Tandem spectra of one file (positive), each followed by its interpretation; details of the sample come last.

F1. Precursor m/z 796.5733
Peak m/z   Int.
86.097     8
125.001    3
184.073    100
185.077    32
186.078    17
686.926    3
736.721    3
Ion formula probably C45H81NO8P+. Eluted at 9.6 min. Collision energy 30.

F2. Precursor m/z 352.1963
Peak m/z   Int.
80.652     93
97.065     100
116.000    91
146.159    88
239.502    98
Ion formula probably C15H30NO8+. This ion alone may not settle the call. Some main peaks are unassigned, so the spectrum may be mixed. Eluted at 9.6 min. Collision energy 30.

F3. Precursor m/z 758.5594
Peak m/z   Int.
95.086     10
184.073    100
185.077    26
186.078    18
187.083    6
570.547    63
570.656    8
Ion formula probably C42H79NO8P+. What was isolated is the M+2 isotope of that ion. Eluted at 9.6 min. Collision energy 30.

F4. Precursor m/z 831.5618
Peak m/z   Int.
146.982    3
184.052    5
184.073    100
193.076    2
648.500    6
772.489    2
Ion formula probably C45H81N2NaO8P+. This ion alone may not settle the call. The spectrum may be mixed. Eluted at 9.7 min. Collision energy 30.

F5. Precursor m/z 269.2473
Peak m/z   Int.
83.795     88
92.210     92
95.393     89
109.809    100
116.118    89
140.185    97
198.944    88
Ion formula probably C17H33O2+. A better scan would help confirm this. Some main peaks are unassigned, so the spectrum may be mixed. The spectrum may be mixed. Eluted at 9.7 min. Collision energy 30.

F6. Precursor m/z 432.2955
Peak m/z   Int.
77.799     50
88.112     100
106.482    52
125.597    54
Ion formula probably C22H42NO7+. A better scan would help confirm this. Some main peaks are unassigned, so the spectrum may be mixed. The spectrum may be mixed. Eluted at 9.7 min. Collision energy 30.

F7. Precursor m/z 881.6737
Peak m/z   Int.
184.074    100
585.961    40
Ion formula probably C50H94N2O8P+. A better scan would help confirm this. Eluted at 9.7 min. Collision energy 30.
Peak assignments: 184.074 C5H15NO4P+

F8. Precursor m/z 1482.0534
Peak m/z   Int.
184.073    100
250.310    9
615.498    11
Probably PC 32:2, C40H76NO8P, as [2M+Na]+. This ion alone may not settle the call. Eluted at 9.7 min. Collision energy 30.

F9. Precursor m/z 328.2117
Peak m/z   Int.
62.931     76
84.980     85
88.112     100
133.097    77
Ion formula probably C17H30NO5+. Some main peaks are unassigned, so the spectrum may be mixed. The spectrum may be mixed. Eluted at 9.8 min. Collision energy 30.

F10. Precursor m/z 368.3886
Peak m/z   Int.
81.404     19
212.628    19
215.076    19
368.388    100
Ion formula probably C24H50NO+. A better scan would help confirm this. Eluted at 9.8 min. Collision energy 30.

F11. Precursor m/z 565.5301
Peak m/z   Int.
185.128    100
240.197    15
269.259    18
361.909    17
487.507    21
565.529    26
Formula candidates: C35H69N2O3+, score 0.32. Eluted at 9.8 min. Collision energy 30.

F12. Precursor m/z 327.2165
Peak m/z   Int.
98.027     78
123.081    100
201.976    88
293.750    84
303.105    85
Ion formula probably C18H31O5+. This ion alone may not settle the call. Some main peaks are unassigned, so the spectrum may be mixed. The spectrum may be mixed. Eluted at 9.8 min. Collision energy 30.

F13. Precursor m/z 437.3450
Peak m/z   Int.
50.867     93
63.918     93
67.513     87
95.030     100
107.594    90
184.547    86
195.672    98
Ion formula probably C26H46NO4+. What was isolated is the M+1 isotope of that ion. Eluted at 9.9 min. Collision energy 30.

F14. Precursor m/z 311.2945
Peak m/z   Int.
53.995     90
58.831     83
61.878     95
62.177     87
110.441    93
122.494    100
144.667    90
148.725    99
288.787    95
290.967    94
Ion formula probably C20H39O2+. Possibly formed in the source. Some main peaks are unassigned, so the spectrum may be mixed. The spectrum may be mixed. Eluted at 9.9 min. Collision energy 30.

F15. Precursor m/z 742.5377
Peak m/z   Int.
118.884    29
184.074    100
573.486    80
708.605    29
Composition C41H77NO8P+; not identified further. A better scan would help confirm this. Eluted at 10.0 min. Collision energy 30.

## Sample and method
Instrument: Thermo Orbitrap ID-X Tribrid
Method: positive mode lipidomics, C18
Run type: pooled QC
Sample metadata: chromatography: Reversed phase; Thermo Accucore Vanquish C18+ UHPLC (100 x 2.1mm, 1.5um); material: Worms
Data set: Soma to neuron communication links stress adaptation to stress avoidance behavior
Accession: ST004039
